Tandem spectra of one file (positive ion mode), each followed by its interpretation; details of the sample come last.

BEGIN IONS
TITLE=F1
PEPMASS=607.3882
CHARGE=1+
439.2022 23 C26H32O4P+ (loss of C12H24)
495.2643 100 C30H40O4P+ (loss of C8H16)
551.3271 28 C34H48O4P+ (loss of C4H8)
END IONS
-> Likely formula C38H55O4P ([M+H]+, ion C38H56O4P+). Class: Organic phosphoric acids and derivatives. Confidence 0.88. Retention 60.5 min.
Possible structures for C38H55O4P [M+H]+ (probability): CC(C)(C)c1ccc(OP(=O)(Oc2ccc(C(C)(C)C)cc2C(C)(C)C)Oc2ccc(C(C)(C)C)cc2C(C)(C)C)cc1 (in silico): 16%; (2-tert-butylphenyl) bis(2,4-ditert-butylphenyl) phosphate, CC(C)(C)c1ccc(OP(=O)(Oc2ccccc2C(C)(C)C)Oc2ccc(C(C)(C)C)cc2C(C)(C)C)c(C(C)(C)C)c1: 4%; other: 80%

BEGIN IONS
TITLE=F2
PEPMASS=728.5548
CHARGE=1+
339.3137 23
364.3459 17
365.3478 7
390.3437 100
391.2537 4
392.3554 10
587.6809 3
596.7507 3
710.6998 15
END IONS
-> The ion is C41H79NO7P+. A better scan would help confirm this. Retention 61.1 min.

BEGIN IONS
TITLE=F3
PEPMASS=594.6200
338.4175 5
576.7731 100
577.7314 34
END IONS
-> Reads as inorganic or metal-containing ion. Confidence 0.80. Retention 60.7 min.

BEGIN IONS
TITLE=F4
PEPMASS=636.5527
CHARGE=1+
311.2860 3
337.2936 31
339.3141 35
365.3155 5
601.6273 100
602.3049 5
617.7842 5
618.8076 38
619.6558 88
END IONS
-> Reads as inorganic or metal-containing ion. Confidence 0.80. Retention 60.6 min.

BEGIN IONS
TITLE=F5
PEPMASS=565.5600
265.3012 3
267.2784 5 C17H35N2+
281.3130 88
282.2761 21
299.3300 30 C20H43O+
309.3385 100
310.2966 22
327.3121 35
371.4309 3
547.6323 23
548.6422 4
END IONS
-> [M+H]+ of C36H72N2O2; a weak lead is N-[2-(hexadecanoylamino)ethyl]octadecanamide, CCCCCCCCCCCCCCCCCC(=O)NCCNC(=O)CCCCCCCCCCCCCCC or something close to it. A better scan would help confirm this. Confidence 0.69. Retention 61.1 min.
Possible structures for C36H72N2O2 [M+H]+ (probability): N-[2-(hexadecanoylamino)ethyl]octadecanamide, CCCCCCCCCCCCCCCCCC(=O)NCCNC(=O)CCCCCCCCCCCCCCC: 69%; other: 31%

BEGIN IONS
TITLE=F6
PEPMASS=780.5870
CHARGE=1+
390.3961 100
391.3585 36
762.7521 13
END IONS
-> Tentative composition C45H83NO7P+. Some main peaks are unassigned, so the spectrum may be mixed. Retention 60.7 min.

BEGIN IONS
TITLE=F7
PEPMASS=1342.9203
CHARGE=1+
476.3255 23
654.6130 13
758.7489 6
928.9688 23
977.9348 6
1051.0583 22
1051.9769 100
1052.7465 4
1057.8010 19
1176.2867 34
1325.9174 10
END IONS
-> The ion is C84H130NO8P2+. This ion alone may not settle the call. Retention 60.5 min.

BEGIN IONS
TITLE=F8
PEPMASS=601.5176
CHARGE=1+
91.0540 5 C7H7+
93.0697 12 C7H9+
95.0853 67 C7H11+
97.1010 23 C7H13+
105.0698 5 C8H9+
107.0853 12 C8H11+
109.1009 45 C8H13+
111.1164 8 C8H15+
119.0851 5 C9H11+
121.1009 27 C9H13+
123.1165 21 C9H15+
133.1007 9 C10H13+
135.1163 21 C10H15+
137.1320 13 C10H17+
147.1163 8 C11H15+
149.1320 16 C11H17+
151.1476 7 C11H19+
161.1321 8 C12H17+
163.1476 10 C12H19+
165.1633 5 C12H21+
175.1473 7 C13H19+
183.1744 4 C12H23O+
236.2369 8
245.2254 8 C18H29+
247.2404 5 C18H31+
263.2368 15 C18H31O+
264.2677 13
265.2530 11 C18H33O+
383.3151 6 C23H43O4+
384.3176 12
440.3795 7
469.5155 7
470.5196 7
527.4809 13 C36H63O2+ (loss of C3H6O2)
545.4919 16 C36H65O3+ (loss of C3H4O)
601.5157 100 C39H69O4+ (precursor)
END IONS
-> Likely formula C39H70O5 ([M+H-H2O]+, ion C39H69O4+). Confidence 0.83. Retention 60.7 min.

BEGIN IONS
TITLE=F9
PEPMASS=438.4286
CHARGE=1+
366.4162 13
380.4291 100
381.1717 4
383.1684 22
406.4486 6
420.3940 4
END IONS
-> Tentative composition C28H56NO2+. A better scan would help confirm this. Some main peaks are unassigned, so the spectrum may be mixed. Retention 60.5 min.

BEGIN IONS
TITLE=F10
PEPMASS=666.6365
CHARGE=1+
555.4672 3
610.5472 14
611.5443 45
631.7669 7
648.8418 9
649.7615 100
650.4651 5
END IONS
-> Tentative composition C42H84NO4+. Some main peaks are unassigned, so the spectrum may be mixed. Retention 60.9 min.

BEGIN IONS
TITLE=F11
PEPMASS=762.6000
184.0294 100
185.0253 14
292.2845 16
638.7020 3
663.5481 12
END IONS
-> Tentative composition C42H85NO8P+. Retention 60.6 min.

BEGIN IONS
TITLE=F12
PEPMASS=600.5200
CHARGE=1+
95.0853 44 C7H11+
97.1008 10 C7H13+
109.1009 48 C8H13+
123.1166 12 C9H15+
127.1113 33 C8H15O+
132.1378 24
133.1412 5
165.1632 6 C12H21+
183.1738 35 C12H23O+
212.2359 4
213.2403 3
236.2364 24 C16H30N+
252.2678 4
254.2465 4
257.2091 4
262.2522 11 C18H32N+
264.2678 31 C18H34N+
282.2783 6 C18H36NO+
296.3303 5 C20H42N+
297.3335 6
383.3148 79 C23H43O4+
411.3459 6 C25H47O4+ (loss of C10H23NO2)
439.3768 33 C27H51O4+ (loss of C8H19NO2)
468.5130 28 C31H66NO+ (loss of C4H4O5)
469.5158 100
581.6340 6
END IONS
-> The ion is C35H70NO6+. Class: Glycerolipids. Confidence 1.00. Retention 60.7 min.

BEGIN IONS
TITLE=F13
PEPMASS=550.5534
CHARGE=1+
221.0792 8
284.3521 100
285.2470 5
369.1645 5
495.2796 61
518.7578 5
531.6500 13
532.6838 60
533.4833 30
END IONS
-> The ion is C36H72NO2+. A better scan would help confirm this. Retention 60.8 min.

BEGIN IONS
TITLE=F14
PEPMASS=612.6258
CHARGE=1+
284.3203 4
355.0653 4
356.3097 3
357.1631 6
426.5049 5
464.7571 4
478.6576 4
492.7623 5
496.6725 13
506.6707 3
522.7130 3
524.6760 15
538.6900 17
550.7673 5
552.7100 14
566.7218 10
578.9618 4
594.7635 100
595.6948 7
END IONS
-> Reads as inorganic or metal-containing ion. Confidence 0.65. Retention 60.5 min.

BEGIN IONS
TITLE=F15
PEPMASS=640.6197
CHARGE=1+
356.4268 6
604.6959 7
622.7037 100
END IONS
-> The ion is C40H82NO4+. A better scan would help confirm this. Some main peaks are unassigned, so the spectrum may be mixed. Retention 61.0 min.

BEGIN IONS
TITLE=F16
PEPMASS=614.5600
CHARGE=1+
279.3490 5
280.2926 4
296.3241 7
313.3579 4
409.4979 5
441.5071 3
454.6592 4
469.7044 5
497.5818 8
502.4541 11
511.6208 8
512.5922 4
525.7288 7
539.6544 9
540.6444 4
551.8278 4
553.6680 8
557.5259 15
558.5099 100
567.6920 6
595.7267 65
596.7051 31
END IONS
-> Reads as inorganic or metal-containing ion. Confidence 0.65. Retention 60.5 min.

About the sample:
Source: Homo sapiens
Acquired on: LTQ Orbitrap Velos
Study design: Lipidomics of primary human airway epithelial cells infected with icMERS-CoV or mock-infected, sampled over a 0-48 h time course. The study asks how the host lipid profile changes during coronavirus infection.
Time: 0 h
Method: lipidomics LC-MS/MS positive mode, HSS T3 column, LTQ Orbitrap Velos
Treatment: mock infection
Material: primary human airway epithelial cells
Data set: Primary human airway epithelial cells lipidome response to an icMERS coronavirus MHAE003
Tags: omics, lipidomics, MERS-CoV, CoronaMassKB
